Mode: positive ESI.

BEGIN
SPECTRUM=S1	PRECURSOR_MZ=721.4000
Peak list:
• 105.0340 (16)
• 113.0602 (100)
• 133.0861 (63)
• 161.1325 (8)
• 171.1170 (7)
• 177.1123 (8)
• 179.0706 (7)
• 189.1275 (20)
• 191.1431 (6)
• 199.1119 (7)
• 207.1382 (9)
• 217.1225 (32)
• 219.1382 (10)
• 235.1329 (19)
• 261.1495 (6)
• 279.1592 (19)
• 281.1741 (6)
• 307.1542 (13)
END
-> Candidate ion formulas, none certain: C35H61O15+, score 0.66. The first would be C35H60O15 as [M+H]+. Assuming C35H61O15+: peaks explained: 307.1542 C17H23O5+, 279.1592 C16H23O4+, 261.1495 C16H21O3+, 235.1329 C14H19O3+, 219.1382 C14H19O2+, 217.1225 C14H17O2+, 207.1382 C13H19O2+, 199.1119 C14H15O+, 191.1431 C13H19O+, 189.1275 C13H17O+, 179.0706 C10H11O3+, 177.1123 C8H17O4+, 171.1170 C13H15+, 161.1325 C12H17+, 113.0602 C6H9O2+, 105.0340 C7H5O+. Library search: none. Retention time: 761 s.

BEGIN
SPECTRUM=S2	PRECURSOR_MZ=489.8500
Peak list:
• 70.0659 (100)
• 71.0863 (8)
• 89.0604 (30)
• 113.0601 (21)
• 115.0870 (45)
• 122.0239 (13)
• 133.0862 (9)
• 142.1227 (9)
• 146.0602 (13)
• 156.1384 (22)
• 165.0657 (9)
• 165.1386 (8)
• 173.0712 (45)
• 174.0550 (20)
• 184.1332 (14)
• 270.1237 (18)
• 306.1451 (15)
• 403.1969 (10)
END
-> By mass alone: 165.1386 C10H17N2+, 115.0870 C5H11N2O+, 113.0601 C6H9O2+, 89.0604 C4H9O2+, 71.0863 C5H11+, 70.0659 C4H8N+. Often a marker: 89.0604 (polyethylene glycol unit), 70.0659 (proline immonium); isomers are possible. Formula: undetermined. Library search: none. Retention time: 750 s.

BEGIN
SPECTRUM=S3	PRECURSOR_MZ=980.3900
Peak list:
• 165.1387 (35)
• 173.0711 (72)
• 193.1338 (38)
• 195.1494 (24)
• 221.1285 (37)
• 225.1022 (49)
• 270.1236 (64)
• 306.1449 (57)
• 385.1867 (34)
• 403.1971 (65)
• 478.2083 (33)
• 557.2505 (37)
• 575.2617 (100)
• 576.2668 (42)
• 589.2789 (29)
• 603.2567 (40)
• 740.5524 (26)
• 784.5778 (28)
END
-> By mass alone: 165.1387 C10H17N2+. Formula: undetermined. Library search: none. Retention time: 749 s.

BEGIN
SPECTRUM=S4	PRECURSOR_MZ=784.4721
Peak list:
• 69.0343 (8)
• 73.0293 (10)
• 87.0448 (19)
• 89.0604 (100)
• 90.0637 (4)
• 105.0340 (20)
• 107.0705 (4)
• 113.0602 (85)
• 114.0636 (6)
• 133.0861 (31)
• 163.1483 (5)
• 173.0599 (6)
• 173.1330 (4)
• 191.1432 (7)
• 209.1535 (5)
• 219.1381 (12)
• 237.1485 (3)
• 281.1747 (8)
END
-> By mass alone: 113.0602 C6H9O2+, 89.0604 C4H9O2+, 87.0448 C4H7O2+, 73.0293 C3H5O2+, 69.0343 C4H5O+. Often a marker: 89.0604 (polyethylene glycol unit); isomers are possible. Formula: undetermined. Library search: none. Retention time: 764 s.

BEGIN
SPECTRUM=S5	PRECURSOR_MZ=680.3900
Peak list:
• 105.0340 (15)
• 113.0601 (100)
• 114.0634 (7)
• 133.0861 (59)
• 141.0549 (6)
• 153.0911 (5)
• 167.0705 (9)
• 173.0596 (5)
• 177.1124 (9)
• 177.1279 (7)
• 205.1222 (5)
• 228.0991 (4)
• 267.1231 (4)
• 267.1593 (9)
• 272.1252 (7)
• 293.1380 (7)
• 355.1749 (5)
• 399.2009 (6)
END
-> By mass alone: 113.0601 C6H9O2+. Candidate ion formulas, none certain: C36H59NO9P+, score 0.08. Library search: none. Retention time: 755 s.

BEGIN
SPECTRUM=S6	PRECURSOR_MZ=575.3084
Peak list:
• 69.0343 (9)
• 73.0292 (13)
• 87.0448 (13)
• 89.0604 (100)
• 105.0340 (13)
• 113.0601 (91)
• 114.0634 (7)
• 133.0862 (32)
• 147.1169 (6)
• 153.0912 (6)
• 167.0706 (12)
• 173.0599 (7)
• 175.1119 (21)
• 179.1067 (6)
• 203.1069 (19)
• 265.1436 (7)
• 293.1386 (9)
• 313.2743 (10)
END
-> Candidate ion formulas, none certain: C28H47O12+, score 0.55. The first would be C28H46O12 as [M+H]+. Assuming C28H47O12+: main product ions: 313.2743 C19H37O3+, 293.1386 C16H21O5+, 265.1436 C15H21O4+, 203.1069 C13H15O2+, 179.1067 C11H15O2+, 175.1119 C12H15O+, 173.0599 C11H9O2+, 167.0706 C9H11O3+, 153.0912 C9H13O2+, 147.1169 C11H15+, 113.0601 C6H9O2+, 105.0340 C7H5O+, 89.0604 C4H9O2+, 87.0448 C4H7O2+, 73.0292 C3H5O2+, 69.0343 C4H5O+. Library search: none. Retention time: 755 s.

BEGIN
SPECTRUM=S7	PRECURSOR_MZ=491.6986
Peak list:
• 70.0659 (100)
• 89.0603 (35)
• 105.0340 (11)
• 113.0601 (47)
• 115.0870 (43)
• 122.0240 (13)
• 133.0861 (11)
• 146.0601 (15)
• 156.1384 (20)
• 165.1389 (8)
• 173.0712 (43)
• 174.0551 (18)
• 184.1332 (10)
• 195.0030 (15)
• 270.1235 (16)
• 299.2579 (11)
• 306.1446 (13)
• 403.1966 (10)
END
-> By mass alone: 165.1389 C10H17N2+, 115.0870 C5H11N2O+, 113.0601 C6H9O2+, 89.0603 C4H9O2+, 70.0659 C4H8N+. Often a marker: 89.0603 (polyethylene glycol unit), 70.0659 (proline immonium); isomers are possible. Formula: undetermined. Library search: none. Retention time: 751 s.

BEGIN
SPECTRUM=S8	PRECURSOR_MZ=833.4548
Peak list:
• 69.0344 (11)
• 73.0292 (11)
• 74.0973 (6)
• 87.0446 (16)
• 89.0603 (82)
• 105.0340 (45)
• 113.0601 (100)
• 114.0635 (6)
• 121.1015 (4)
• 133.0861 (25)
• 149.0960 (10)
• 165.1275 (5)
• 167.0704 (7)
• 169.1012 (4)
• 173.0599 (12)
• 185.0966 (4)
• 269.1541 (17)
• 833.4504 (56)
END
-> By mass alone: 113.0601 C6H9O2+, 89.0603 C4H9O2+, 87.0446 C4H7O2+, 74.0973 C4H12N+, 73.0292 C3H5O2+, 69.0344 C4H5O+. Often a marker: 89.0603 (polyethylene glycol unit); isomers are possible. Formula: undetermined. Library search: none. Retention time: 759 s.

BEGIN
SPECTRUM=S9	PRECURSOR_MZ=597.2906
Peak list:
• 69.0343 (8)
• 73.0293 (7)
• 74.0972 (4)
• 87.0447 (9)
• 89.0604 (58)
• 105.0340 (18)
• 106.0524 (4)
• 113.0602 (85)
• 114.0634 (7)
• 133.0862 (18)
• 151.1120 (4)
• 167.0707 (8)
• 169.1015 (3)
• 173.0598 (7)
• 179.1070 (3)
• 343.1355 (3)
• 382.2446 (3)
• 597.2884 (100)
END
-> By mass alone: 113.0602 C6H9O2+, 89.0604 C4H9O2+, 87.0447 C4H7O2+, 73.0293 C3H5O2+, 69.0343 C4H5O+. Often a marker: 89.0604 (polyethylene glycol unit); isomers are possible. Formula: undetermined. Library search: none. Retention time: 753 s.

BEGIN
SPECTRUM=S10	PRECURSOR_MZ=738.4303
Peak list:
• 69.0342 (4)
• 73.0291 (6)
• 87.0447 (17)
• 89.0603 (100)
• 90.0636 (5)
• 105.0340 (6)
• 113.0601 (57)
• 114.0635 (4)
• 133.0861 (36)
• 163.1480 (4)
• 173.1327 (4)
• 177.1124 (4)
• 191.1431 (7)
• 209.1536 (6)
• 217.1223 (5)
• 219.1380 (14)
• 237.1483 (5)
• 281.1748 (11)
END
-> By mass alone: 113.0601 C6H9O2+, 89.0603 C4H9O2+, 87.0447 C4H7O2+, 73.0291 C3H5O2+. Often a marker: 89.0603 (polyethylene glycol unit); isomers are possible. Candidate ion formulas, none certain: C35H64NO15+, score 0.34. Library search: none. Retention time: 763 s.

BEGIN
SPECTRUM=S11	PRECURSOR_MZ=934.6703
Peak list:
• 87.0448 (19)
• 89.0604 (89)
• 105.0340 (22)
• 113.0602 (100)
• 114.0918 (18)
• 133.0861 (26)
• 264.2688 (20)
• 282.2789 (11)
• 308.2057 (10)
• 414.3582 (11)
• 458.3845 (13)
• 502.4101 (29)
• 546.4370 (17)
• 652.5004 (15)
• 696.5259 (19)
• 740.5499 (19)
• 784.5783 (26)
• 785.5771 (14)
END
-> By mass alone: 114.0918 C6H12NO+, 113.0602 C6H9O2+, 89.0604 C4H9O2+, 87.0448 C4H7O2+. Often a marker: 89.0604 (polyethylene glycol unit); isomers are possible. Formula: undetermined. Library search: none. Retention time: 753 s.

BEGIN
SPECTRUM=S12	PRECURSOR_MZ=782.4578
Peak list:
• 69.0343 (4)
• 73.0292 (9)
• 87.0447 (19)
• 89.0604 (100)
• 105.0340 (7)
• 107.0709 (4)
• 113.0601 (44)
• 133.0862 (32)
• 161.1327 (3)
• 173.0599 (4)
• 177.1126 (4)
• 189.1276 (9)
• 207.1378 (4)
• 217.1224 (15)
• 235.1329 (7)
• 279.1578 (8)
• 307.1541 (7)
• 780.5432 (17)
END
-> By mass alone: 113.0601 C6H9O2+, 89.0604 C4H9O2+, 87.0447 C4H7O2+, 73.0292 C3H5O2+. Often a marker: 89.0604 (polyethylene glycol unit); isomers are possible. Formula: undetermined. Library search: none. Retention time: 756 s.

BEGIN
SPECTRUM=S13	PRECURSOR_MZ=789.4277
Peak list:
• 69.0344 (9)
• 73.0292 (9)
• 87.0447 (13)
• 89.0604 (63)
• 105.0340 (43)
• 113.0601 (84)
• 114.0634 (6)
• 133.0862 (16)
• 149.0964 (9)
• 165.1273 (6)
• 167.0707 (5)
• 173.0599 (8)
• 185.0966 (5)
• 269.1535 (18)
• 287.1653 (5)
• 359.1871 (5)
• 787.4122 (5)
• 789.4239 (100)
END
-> By mass alone: 113.0601 C6H9O2+, 89.0604 C4H9O2+, 87.0447 C4H7O2+, 73.0292 C3H5O2+, 69.0344 C4H5O+. Often a marker: 89.0604 (polyethylene glycol unit); isomers are possible. Formula: undetermined. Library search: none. Retention time: 761 s.

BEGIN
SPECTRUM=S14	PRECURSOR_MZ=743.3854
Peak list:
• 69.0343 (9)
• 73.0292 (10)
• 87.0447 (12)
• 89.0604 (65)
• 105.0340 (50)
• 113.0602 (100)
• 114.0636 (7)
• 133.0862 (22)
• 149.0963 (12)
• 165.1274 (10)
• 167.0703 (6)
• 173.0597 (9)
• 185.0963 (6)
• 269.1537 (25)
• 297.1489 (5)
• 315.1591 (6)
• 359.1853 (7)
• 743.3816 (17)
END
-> Candidate ion formulas, none certain: C37H59O15+, score 0.73. The first would be C37H58O15 as [M+H]+. Assuming C37H59O15+: peaks explained: 359.1853 C21H27O5+, 315.1591 C19H23O4+, 297.1489 C19H21O3+, 269.1537 C18H21O2+, 185.0963 C13H13O+, 173.0597 C11H9O2+, 167.0703 C9H11O3+, 165.1274 C11H17O+, 149.0963 C10H13O+, 113.0602 C6H9O2+, 105.0340 C7H5O+, 89.0604 C4H9O2+, 87.0447 C4H7O2+, 73.0292 C3H5O2+, 69.0343 C4H5O+. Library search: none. Retention time: 763 s.

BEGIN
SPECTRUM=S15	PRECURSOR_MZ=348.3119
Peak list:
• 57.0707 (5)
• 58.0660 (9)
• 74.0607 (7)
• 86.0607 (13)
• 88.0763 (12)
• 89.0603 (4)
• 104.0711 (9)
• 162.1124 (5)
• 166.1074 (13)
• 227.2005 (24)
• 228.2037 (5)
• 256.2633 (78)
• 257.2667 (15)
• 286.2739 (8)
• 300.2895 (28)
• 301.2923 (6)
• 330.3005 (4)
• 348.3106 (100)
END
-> Likely formula C19H41NO4 ([M+H]+, ion C19H42NO4+). Confidence 0.78. Retention time: 757 s.
Ranked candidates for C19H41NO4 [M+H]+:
CCCCCCCCCCCCC[N+]([O-])(CCO)CCOCCO (in silico), p=0.20
none of these, p=0.80
Assigned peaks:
57.0707 = C4H9+
58.0660 = C3H8N+
74.0607 = C3H8NO+
86.0607 = C4H8NO+
88.0763 = C4H10NO+
104.0711 = C4H10NO2+
162.1124 = C7H16NO3+
166.1074 = C6H16NO4+
256.2633 = C16H34NO+ loss of C3H8O3
286.2739 = C17H36NO2+ loss of C2H6O2
300.2895 = C18H38NO2+ loss of CH4O2
330.3005 = C19H40NO3+ loss of H2O
348.3106 = C19H42NO4+ (precursor)

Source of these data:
Organism or sample type: Theonella swinhoei
Acquired on: Q Exactive
This injection: strain: yellow chemotype
Dataset: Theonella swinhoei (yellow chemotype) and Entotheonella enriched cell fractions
